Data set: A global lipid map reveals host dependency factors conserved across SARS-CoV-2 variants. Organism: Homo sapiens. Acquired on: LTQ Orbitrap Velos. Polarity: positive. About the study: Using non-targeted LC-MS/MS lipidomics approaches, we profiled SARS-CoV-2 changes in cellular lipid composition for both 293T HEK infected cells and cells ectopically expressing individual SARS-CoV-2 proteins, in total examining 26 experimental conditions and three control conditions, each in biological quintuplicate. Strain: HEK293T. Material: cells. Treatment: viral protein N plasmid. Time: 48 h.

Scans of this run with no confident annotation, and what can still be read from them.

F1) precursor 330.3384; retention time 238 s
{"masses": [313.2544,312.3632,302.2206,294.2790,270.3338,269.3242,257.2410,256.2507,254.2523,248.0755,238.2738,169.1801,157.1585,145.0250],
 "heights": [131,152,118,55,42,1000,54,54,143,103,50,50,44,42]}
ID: Ion formula probably C20H44NO2+. Much of the strong signal is not assigned to this ion.

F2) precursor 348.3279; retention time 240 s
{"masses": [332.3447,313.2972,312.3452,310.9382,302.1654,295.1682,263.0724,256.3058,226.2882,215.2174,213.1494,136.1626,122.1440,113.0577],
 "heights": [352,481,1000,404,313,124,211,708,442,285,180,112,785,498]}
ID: Ion formula probably C23H42NO+. This scan alone may not settle the call. Much of the strong signal is not assigned to this ion.

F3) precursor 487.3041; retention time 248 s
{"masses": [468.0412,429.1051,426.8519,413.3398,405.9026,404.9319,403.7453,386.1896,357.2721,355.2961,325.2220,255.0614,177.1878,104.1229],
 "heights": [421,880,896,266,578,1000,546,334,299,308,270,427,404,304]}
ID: Ion formula probably C24H43N2O8+. Another ion of the same compound would help confirm this. Much of the strong signal is not assigned to this ion.

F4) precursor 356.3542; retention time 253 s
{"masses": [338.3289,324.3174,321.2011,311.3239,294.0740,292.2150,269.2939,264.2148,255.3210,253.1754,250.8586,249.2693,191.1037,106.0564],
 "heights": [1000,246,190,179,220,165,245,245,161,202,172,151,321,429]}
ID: Ion formula probably C22H46NO2+. Much of the strong signal is not assigned to this ion.

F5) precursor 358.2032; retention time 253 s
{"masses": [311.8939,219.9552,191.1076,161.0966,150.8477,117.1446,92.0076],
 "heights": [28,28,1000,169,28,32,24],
 "label": ["","","C12H15O2+","C11H13O+","","",""]}
ID: Tentatively Bisphenol A diglycidyl ether, CC(C)(c1ccc(OCC2CO2)cc1)c1ccc(OCC2CO2)cc1 (C21H24O4, [M+NH4]+). Estimated probability 0.59.
Possible structures for C21H24O4 [M+NH4]+ (probability): 0.59 Bisphenol A diglycidyl ether, CC(C)(c1ccc(OCC2CO2)cc1)c1ccc(OCC2CO2)cc1; 0.41 not listed

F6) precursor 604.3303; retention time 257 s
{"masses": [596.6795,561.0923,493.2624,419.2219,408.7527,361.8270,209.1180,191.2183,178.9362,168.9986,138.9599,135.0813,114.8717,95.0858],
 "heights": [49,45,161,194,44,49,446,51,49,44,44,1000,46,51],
 "label": ["","","C30H37O6+","","","","C12H17O3+","","","","","C9H11O+","","C7H11+"]}
ID: Likely CC(C)(c1ccc(O)cc1)c1ccc(OCC(O)COc2ccc(C(C)(C)c3ccc(OCC(O)CO)cc3)cc2)cc1 (C36H42O7, [M+NH4]+). Class: Benzene and substituted derivatives. Estimated probability 0.73.
Possible structures for C36H42O7 [M+NH4]+ (probability): 0.73 CC(C)(c1ccc(O)cc1)c1ccc(OCC(O)COc2ccc(C(C)(C)c3ccc(OCC(O)CO)cc3)cc2)cc1; 0.04 CC(C)(c1ccc(OCC(O)CO)cc1)c1ccc(Oc2ccc(C(C)(C)c3ccc(OCC(O)CO)cc3)cc2)cc1; 0.23 not listed

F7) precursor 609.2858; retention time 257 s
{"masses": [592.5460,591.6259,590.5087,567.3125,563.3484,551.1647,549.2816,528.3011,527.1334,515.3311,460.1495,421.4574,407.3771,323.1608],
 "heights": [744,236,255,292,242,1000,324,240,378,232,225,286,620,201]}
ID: The ion is C36H42NaO7+. Another ion of the same compound would help confirm this. Much of the strong signal is not assigned to this ion.

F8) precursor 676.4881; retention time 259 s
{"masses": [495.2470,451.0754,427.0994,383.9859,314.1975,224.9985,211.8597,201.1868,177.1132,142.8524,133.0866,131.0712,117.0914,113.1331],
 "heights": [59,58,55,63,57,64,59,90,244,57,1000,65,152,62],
 "label": ["","","","","C16H28NO5+","","","C12H25O2+","C8H17O4+","","C6H13O3+","C6H11O3+","C6H13O2+","C8H17+"]}
ID: Tentatively CCCCCCCCOCCOCCOCCOCCOCCOCCOCCOCCOCCOCCOCCOCCO (C32H66O13, [M+NH4]+). Estimated probability 0.60.
Possible structures for C32H66O13 [M+NH4]+ (probability): 0.60 CCCCCCCCOCCOCCOCCOCCOCCOCCOCCOCCOCCOCCOCCOCCO; 0.40 not listed

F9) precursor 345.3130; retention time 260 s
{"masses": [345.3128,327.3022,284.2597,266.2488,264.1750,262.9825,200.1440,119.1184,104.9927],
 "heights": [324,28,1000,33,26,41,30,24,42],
 "label": ["precursor","","C17H34NO2+","","","","","",""]}
ID: Ion formula probably C19H41N2O3+. Estimated probability 0.54.
Possible structures for C19H40N2O3 [M+H]+ (probability): 0.13 C[N+](C)([O-])CCCNC(=O)CCCCCCCCCCCCCO (in silico); 0.87 not listed

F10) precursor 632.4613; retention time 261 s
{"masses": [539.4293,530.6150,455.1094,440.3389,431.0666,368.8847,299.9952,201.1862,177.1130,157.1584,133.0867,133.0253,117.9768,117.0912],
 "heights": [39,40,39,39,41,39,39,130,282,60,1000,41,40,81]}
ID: Fragments with one fitting formula: 133.0867 C6H13O3+, 117.0912 C6H13O2+. Commonly read as 133.0867 (polyethylene glycol unit), though other structures fit. No formula scored well. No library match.

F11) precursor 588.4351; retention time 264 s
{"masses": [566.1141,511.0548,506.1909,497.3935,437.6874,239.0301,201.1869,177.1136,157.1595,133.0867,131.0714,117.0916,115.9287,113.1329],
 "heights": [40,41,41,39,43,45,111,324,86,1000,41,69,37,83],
 "label": ["","","","","","","C12H25O2+","C8H17O4+","C10H21O+","C6H13O3+","C6H11O3+","C6H13O2+","","C8H17+"]}
ID: Tentatively CCCCCCCCOCCOCCOCCOCCOCCOCCOCCOCCOCCOCCO (C28H58O11, [M+NH4]+). Estimated probability 0.59.
Possible structures for C28H58O11 [M+NH4]+ (probability): 0.59 CCCCCCCCOCCOCCOCCOCCOCCOCCOCCOCCOCCOCCO; 0.05 CCCCC(CC)COCCOCCOCCOCCOCCOCCOCCOCCOCCOCCO; 0.36 not listed

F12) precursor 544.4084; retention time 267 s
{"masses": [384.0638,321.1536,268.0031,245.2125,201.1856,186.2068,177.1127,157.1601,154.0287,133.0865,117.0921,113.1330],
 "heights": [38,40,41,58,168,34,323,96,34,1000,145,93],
 "label": ["","","","C14H29O3+","C12H25O2+","","C8H17O4+","C10H21O+","","C6H13O3+","C6H13O2+","C8H17+"]}
ID: Tentatively CCCCCCCCOCCOCCOCCOCCOCCOCCOCCOCCOCCO (C26H54O10, [M+NH4]+). Estimated probability 0.55.
Possible structures for C26H54O10 [M+NH4]+ (probability): 0.55 CCCCCCCCOCCOCCOCCOCCOCCOCCOCCOCCOCCO; 0.06 CCCCC(CC)COCCOCCOCCOCCOCCOCCOCCOCCOCCO; 0.39 not listed

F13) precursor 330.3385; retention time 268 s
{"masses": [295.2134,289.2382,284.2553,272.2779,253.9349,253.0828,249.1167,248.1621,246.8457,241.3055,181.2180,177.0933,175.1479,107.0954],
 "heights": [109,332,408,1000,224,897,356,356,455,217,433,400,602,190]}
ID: Ion formula probably C20H44NO2+. Much of the strong signal is not assigned to this ion.

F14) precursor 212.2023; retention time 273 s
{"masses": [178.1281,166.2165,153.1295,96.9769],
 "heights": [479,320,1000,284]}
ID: Ion formula probably C13H26NO+. This scan alone may not settle the call. Much of the strong signal is not assigned to this ion.

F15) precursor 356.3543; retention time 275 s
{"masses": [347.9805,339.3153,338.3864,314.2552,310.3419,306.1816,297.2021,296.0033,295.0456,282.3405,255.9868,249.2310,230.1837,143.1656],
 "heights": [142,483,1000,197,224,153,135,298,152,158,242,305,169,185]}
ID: Ion formula probably C22H46NO2+. Much of the strong signal is not assigned to this ion.

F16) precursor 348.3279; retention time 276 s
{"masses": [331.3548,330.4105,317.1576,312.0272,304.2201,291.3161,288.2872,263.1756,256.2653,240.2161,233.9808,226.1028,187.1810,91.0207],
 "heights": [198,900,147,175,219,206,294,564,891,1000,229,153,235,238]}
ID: The ion is C23H42NO+. This scan alone may not settle the call. Much of the strong signal is not assigned to this ion.

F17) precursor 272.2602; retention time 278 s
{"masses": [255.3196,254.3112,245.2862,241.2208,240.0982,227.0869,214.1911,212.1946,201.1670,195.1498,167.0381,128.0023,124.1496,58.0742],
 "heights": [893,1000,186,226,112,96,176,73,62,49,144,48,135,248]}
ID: The ion is C16H34NO2+. This scan alone may not settle the call. Much of the strong signal is not assigned to this ion.

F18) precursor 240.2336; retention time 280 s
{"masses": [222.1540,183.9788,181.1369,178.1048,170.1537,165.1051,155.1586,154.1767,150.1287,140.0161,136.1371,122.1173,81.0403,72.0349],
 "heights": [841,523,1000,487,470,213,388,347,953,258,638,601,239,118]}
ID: Ion formula probably C15H30NO+. This scan alone may not settle the call. Much of the strong signal is not assigned to this ion.

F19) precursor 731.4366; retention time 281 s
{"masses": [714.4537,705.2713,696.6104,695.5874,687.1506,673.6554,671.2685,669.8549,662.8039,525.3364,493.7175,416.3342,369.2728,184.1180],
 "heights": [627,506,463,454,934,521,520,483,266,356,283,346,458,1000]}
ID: Ion formula probably C36H63N2O13+. Another ion of the same compound would help confirm this. Much of the strong signal is not assigned to this ion.

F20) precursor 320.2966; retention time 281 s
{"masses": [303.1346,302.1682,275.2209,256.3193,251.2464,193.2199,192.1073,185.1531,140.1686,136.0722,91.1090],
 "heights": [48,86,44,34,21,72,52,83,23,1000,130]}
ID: Ion formula probably C21H38NO+. This scan alone may not settle the call. Much of the strong signal is not assigned to this ion.

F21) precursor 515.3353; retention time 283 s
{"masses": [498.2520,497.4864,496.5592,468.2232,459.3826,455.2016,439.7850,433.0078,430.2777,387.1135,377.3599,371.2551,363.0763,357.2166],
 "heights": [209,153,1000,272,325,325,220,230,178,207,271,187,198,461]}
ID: The ion is C26H47N2O8+. Another ion of the same compound would help confirm this. Much of the strong signal is not assigned to this ion.

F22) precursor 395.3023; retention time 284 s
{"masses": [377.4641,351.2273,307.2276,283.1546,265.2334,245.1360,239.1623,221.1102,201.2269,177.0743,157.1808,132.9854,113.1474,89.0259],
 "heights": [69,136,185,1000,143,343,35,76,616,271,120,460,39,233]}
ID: The ion is C20H43O7+. This scan alone may not settle the call. Much of the strong signal is not assigned to this ion.

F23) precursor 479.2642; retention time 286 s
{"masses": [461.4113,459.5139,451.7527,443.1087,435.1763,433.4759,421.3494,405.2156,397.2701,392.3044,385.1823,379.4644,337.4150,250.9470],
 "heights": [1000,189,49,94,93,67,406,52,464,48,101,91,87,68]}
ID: The ion is C24H40NaO8+. Another ion of the same compound would help confirm this. Much of the strong signal is not assigned to this ion.

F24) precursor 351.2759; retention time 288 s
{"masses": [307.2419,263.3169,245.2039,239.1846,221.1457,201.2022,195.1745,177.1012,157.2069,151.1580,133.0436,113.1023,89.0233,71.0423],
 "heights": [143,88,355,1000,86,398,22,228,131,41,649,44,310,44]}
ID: The ion is C18H39O6+. This scan alone may not settle the call. Much of the strong signal is not assigned to this ion.

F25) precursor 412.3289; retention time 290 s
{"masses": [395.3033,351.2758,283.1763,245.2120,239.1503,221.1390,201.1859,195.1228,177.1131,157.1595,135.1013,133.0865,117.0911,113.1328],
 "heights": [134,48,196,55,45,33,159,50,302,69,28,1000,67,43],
 "label": ["C20H43O7+","C18H39O6+","C12H27O7+","","C10H23O6+","","C12H25O2+","C8H19O5+","C8H17O4+","C10H21O+","","C6H13O3+","C6H13O2+","C8H17+"]}
ID: Tentatively CCCCCCCCOCCOCCOCCOCCOCCOCCO (C20H42O7, [M+NH4]+). Class: Organooxygen compounds. Estimated probability 0.54.
Possible structures for C20H42O7 [M+NH4]+ (probability): 0.54 CCCCCCCCOCCOCCOCCOCCOCCOCCO; 0.46 not listed

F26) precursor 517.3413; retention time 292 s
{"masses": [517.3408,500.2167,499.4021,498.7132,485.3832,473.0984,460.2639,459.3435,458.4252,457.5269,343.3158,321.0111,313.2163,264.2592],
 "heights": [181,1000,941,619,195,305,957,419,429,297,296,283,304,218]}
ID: Ion formula probably C28H45N4O5+. This scan alone may not settle the call. Much of the strong signal is not assigned to this ion.

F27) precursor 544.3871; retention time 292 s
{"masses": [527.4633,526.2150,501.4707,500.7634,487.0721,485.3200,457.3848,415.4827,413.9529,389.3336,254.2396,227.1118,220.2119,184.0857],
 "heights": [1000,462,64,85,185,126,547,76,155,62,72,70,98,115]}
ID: Ion formula probably C29H54NO8+. This scan alone may not settle the call. Much of the strong signal is not assigned to this ion.

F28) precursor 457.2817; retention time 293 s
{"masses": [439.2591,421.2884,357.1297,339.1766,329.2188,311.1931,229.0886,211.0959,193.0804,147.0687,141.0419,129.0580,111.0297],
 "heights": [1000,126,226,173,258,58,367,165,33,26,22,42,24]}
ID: Ion formula probably C24H41O8+. This scan alone may not settle the call. Much of the strong signal is not assigned to this ion.

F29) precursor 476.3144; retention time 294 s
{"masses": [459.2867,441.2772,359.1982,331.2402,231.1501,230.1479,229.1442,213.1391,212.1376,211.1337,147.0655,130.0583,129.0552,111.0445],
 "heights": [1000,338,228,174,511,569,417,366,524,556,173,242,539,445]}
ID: Ion formula probably C24H44NO8+. The selected precursor is its M+2 isotope peak.
